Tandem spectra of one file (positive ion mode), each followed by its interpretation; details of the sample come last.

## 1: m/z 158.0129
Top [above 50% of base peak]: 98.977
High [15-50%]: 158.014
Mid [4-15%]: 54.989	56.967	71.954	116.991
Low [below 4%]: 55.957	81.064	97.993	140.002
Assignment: Reads as inorganic or metal-containing ion. Retention 8.8 min.

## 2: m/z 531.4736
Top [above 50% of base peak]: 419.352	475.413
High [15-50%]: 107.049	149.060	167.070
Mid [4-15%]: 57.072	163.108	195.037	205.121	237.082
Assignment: Likely Irganox 1076, CCCCCCCCCCCCCCCCCCOC(=O)CCc1cc(C(C)(C)C)c(O)c(C(C)(C)C)c1 or a close isomer (C35H62O3, [M+H]+). Retention 8.2 min.
Peak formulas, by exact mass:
  475.413: C31H55O3+ (loss of C4H8)
  419.352: C27H47O3+ (loss of C8H16)
  167.070: C9H11O3+
  149.060: C9H9O2+
  107.049: C7H7O+
Chance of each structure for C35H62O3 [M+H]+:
  77% Irganox 1076, CCCCCCCCCCCCCCCCCCOC(=O)CCc1cc(C(C)(C)C)c(O)c(C(C)(C)C)c1
  23% not listed

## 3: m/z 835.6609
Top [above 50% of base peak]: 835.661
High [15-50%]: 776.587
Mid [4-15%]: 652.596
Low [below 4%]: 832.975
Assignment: Ion formula C47H93N2NaO6P+; adduct and structure open. Retention 7.9 min.

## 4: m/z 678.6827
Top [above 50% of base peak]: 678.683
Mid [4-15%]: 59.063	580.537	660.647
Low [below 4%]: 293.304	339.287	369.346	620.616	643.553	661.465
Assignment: Reads as inorganic or metal-containing ion. Retention 8.9 min.

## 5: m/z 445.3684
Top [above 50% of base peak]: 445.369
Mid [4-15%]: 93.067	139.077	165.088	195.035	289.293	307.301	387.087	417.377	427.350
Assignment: Tentative composition C29H49O3+. This spectrum alone may not be enough to confirm it. Retention 9.0 min.

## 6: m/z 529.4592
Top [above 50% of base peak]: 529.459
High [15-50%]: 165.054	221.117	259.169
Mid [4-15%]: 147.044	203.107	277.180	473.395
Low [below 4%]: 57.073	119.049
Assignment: [M+H]+ of C35H60O3; a weak lead is CCCCCCCCCCCCCCCCCCOC(=O)C=Cc1cc(C(C)(C)C)c(O)c(C(C)(C)C)c1 or something close to it. Retention 8.4 min.
Peak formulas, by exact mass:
  529.459: precursor
  277.180: C17H25O3+
  259.169: C17H23O2+
  221.117: C13H17O3+
  203.107: C13H15O2+
  165.054: C9H9O3+
  147.044: C9H7O2+
Chance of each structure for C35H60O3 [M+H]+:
  67% CCCCCCCCCCCCCCCCCCOC(=O)C=Cc1cc(C(C)(C)C)c(O)c(C(C)(C)C)c1
  33% not listed

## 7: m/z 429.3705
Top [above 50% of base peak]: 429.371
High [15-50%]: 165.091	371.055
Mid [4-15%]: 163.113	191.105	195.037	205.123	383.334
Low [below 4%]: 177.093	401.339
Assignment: Ion C29H49O2+, likely [M+H]+ of C29H48O2; structure open. Retention 8.8 min.

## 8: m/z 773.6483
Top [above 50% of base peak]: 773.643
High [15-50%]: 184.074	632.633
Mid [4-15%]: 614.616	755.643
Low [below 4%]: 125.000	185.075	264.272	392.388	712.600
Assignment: Neutral losses: H2O to 755.643, C2H8NO4P to 632.633. No confident formula. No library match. Retention 8.4 min.

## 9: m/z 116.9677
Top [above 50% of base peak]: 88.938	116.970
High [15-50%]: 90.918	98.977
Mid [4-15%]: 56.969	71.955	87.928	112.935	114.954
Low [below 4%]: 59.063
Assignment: Reads as inorganic or metal-containing ion. Retention 8.2 min.

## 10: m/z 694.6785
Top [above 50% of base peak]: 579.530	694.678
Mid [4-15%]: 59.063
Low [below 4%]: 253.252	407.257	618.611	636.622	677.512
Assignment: Reads as inorganic or metal-containing ion. Retention 8.7 min.

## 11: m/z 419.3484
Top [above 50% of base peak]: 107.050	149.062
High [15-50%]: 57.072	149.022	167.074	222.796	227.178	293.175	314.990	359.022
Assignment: Ion formula C27H47O3+; adduct and structure open. A better scan would help confirm this. Retention 8.3 min.

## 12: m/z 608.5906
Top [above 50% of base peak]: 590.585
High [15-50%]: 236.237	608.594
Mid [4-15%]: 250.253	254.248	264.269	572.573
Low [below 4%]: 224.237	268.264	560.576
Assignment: Tentatively the lipid Cer 39:1;O2 (C39H77NO3, [M+H]+). Retention 8.3 min.
Peak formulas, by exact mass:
  608.594: precursor
  590.585: C39H76NO2+ (loss of H2O)
  572.573: C39H74NO+ (loss of 2 H2O)
  264.269: C18H34N+
  254.248: C16H32NO+
  250.253: C17H32N+
  236.237: C16H30N+

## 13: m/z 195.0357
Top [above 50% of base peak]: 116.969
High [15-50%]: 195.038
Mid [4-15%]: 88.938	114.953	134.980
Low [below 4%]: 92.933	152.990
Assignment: Reads as inorganic or metal-containing ion. Retention 8.2 min.

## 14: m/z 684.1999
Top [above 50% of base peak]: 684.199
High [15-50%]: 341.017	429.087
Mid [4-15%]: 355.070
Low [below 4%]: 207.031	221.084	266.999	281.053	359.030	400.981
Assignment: Reads as siloxane background ion. Retention 8.2 min.

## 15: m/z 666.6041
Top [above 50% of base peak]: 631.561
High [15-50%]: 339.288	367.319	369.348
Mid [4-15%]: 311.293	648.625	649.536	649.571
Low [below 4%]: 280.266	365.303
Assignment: Ion formula C41H80NO5+; adduct and structure open. Retention 8.6 min.

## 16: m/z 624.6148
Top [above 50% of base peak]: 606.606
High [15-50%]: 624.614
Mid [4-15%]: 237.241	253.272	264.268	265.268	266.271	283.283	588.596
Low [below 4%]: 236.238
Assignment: Tentative composition C40H80NO3+. The selected precursor is its M+2 isotope peak. Retention 8.5 min.

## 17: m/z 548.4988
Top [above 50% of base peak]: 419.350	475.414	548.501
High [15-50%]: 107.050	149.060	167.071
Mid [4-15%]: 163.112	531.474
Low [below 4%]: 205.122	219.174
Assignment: Likely Irganox 1076, CCCCCCCCCCCCCCCCCCOC(=O)CCc1cc(C(C)(C)C)c(O)c(C(C)(C)C)c1 or a close isomer (C35H62O3, [M+NH4]+). Class: Fatty Acyls. Retention 8.4 min.
Peak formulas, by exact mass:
  548.501: precursor
  475.414: C31H55O3+ (loss of C4H11N)
  419.350: C27H47O3+ (loss of C8H19N)
  167.071: C9H11O3+
  163.112: C11H15O+
  149.060: C9H9O2+
  107.050: C7H7O+
Chance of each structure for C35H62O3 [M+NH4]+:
  77% Irganox 1076, CCCCCCCCCCCCCCCCCCOC(=O)CCc1cc(C(C)(C)C)c(O)c(C(C)(C)C)c1
  3% octadecyl 3-(2,3-ditert-butyl-4-hydroxyphenyl)propanoate, CCCCCCCCCCCCCCCCCCOC(=O)CCc1ccc(O)c(C(C)(C)C)c1C(C)(C)C
  20% not listed

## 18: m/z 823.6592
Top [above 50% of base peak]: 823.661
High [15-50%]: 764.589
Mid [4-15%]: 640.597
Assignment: Lipid SM 41:1;O2 (C46H93N2O6P, [M+Na]+); chains and positions are not fixed. Retention 8.3 min.
Peak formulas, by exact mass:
  823.661: precursor
  764.589: C43H84NNaO6P+ (loss of C3H9N)

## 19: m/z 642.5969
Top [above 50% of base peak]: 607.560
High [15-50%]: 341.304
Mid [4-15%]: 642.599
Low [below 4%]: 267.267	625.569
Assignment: Ion formula C39H80NO5+; adduct and structure open. Retention 9.0 min.

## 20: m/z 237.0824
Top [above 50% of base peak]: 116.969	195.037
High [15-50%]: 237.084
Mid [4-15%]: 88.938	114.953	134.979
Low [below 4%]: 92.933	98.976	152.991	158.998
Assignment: Reads as calcium adduct ion (CaC8H21O3S+). Retention 8.4 min.

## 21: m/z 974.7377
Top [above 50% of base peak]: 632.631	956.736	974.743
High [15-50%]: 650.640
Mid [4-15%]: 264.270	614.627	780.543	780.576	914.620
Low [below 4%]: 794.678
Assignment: Neutral losses: H2O to 956.736, C12H20O10 to 650.640. No confident formula. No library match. Retention 8.2 min.

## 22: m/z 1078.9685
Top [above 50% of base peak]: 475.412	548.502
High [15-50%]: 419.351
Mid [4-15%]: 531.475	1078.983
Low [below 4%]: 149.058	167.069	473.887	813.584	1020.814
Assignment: Ion formula C70H128NO6+; adduct and structure open. Another ion of the same compound would help confirm this. Much of the strong signal is not assigned to this ion. Retention 8.3 min.

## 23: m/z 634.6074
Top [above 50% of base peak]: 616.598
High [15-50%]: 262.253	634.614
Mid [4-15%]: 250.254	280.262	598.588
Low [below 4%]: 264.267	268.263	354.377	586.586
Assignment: Ion formula C41H80NO3+; adduct and structure open. A better scan would help confirm this. Retention 8.4 min.

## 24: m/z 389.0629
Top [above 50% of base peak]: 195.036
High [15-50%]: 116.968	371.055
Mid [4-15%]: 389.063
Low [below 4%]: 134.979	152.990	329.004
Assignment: Possibly a dimer of the ion at 195.036. Neutral losses: H2O to 371.055. No confident formula. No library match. Retention 8.2 min.

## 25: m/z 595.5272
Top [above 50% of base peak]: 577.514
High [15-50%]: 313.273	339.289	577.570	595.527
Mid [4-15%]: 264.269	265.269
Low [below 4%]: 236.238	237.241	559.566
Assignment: Ion formula C37H71O5+; adduct and structure open. Retention 8.0 min.

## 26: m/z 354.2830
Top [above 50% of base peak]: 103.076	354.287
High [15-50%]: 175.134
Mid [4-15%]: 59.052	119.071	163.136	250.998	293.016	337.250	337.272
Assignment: Ion C17H40NO6+, likely [M+NH4]+ of C17H36O6; structure open. A better scan would help confirm this. Retention 8.8 min.
Peak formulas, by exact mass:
  354.287: precursor
  175.134: C9H19O3+ (loss of C8H21NO3)
  119.071: C5H11O3+
  103.076: C5H11O2+
Chance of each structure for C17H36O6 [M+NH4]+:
  15% CCCCOCCOCCOCOCCOCCOCCCC
  85% not listed

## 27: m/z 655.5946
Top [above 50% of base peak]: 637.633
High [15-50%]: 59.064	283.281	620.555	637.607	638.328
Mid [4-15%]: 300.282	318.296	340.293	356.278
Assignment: Tentative composition C39H79N2O5+. Another ion of the same compound would help confirm this. Retention 8.5 min.

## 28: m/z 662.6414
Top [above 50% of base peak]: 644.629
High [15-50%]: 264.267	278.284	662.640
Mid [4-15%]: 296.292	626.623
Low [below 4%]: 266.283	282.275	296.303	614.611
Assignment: Tentative composition C43H84NO3+. A better scan would help confirm this. Retention 8.7 min.

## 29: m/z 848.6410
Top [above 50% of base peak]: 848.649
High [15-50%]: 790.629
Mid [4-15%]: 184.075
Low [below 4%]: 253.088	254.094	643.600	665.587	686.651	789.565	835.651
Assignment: Tentative composition C50H91NO7P+. Retention 8.1 min.
Peak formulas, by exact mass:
  848.649: precursor
  253.088: C16H13O3+
  184.075: C5H15NO4P+

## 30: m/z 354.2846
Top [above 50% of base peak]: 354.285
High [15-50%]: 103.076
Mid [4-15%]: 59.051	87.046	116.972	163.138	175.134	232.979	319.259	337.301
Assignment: Ion C17H40NO6+, likely [M+NH4]+ of C17H36O6; structure open. Retention 8.4 min.
Peak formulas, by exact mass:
  354.285: precursor
  175.134: C9H19O3+ (loss of C8H21NO3)
  103.076: C5H11O2+
  87.046: C4H7O2+
Chance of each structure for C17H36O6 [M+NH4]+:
  18% CCCCOCCOCCOCOCCOCCOCCCC
  82% not listed

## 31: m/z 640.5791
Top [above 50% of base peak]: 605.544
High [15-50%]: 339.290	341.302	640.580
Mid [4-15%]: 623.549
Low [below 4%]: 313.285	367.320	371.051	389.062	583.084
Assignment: Ion formula C39H78NO5+; adduct and structure open. Retention 8.5 min.

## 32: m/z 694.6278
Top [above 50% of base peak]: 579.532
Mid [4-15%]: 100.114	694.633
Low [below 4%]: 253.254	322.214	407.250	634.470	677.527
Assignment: Tentative composition C43H84NO5+. Retention 8.1 min.
Peak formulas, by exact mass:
  694.633: precursor
  579.532: C37H71O4+ (loss of C6H13NO)

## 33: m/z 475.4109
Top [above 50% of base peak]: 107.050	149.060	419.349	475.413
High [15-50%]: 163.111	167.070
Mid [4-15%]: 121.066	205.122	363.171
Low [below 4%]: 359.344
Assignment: Ion C31H55O3+, likely [M+H]+ of C31H54O3; structure open. A better scan would help confirm this. Retention 8.2 min.
Peak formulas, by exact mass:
  475.413: precursor
  205.122: C13H17O2+
  167.070: C9H11O3+
  149.060: C9H9O2+
  121.066: C8H9O+
  107.050: C7H7O+
Chance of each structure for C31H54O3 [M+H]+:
  41% octadecyl 3-(3-tert-butyl-4-hydroxyphenyl)propanoate, CCCCCCCCCCCCCCCCCCOC(=O)CCc1ccc(O)c(C(C)(C)C)c1
  9% tetradecyl 3-(3,5-ditert-butyl-4-hydroxyphenyl)propanoate, CCCCCCCCCCCCCCOC(=O)CCc1cc(C(C)(C)C)c(O)c(C(C)(C)C)c1
  6% octadecyl 3-(3-butan-2-yl-4-hydroxyphenyl)propanoate, CCCCCCCCCCCCCCCCCCOC(=O)CCc1ccc(O)c(C(C)CC)c1
  5% octadecyl 3-(2-tert-butyl-4-hydroxyphenyl)propanoate, CCCCCCCCCCCCCCCCCCOC(=O)CCc1ccc(O)cc1C(C)(C)C
  3% CC(C)CCCCCCCCCCCOC(=O)CCc1cc(C(C)(C)C)c(O)c(C(C)(C)C)c1
  36% not listed

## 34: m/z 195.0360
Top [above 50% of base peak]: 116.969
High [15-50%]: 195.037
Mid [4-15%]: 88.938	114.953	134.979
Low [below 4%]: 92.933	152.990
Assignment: Reads as inorganic or metal-containing ion. Retention 8.8 min.

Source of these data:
Organism: Homo sapiens
Run details: clinical group: healthy control; material: fasted plasma; method: positive mode QTOF
Dataset: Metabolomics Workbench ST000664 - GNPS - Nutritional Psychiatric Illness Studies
